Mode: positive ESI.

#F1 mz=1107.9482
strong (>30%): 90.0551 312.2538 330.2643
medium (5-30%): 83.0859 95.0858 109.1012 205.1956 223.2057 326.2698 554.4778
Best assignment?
Likely formula C33H63NO5 ([2M+H]+, ion C66H127N2O10+). This ion alone may not settle the call. Observed at 13.0 min.
Assigned peaks: 83.0859 = C6H11+ | 90.0551 = C3H8NO2+ | 95.0858 = C7H11+ | 109.1012 = C8H13+ | 205.1956 = C15H25+ | 223.2057 = C15H27O+ | 312.2538 = C18H34NO3+ | 326.2698 = C19H36NO3+ | 330.2643 = C18H36NO4+

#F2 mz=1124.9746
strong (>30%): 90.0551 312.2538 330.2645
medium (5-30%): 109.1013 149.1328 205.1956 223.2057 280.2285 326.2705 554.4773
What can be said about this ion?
Likely formula C33H63NO5 ([2M+NH4]+, ion C66H130N3O10+). This ion alone may not settle the call. Observed at 13.0 min.
Assigned peaks: 90.0551 = C3H8NO2+ | 109.1013 = C8H13+ | 149.1328 = C11H17+ | 205.1956 = C15H25+ | 223.2057 = C15H27O+ | 280.2285 = C17H30NO2+ | 312.2538 = C18H34NO3+ | 326.2705 = C19H36NO3+ | 330.2645 = C18H36NO4+

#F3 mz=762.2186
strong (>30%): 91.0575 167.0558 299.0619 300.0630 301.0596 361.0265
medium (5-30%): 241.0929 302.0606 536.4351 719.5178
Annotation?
No formula scored well. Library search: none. Observed at 13.1 min.

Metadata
Acquired on: Q Exactive
This injection: run type: blank
Data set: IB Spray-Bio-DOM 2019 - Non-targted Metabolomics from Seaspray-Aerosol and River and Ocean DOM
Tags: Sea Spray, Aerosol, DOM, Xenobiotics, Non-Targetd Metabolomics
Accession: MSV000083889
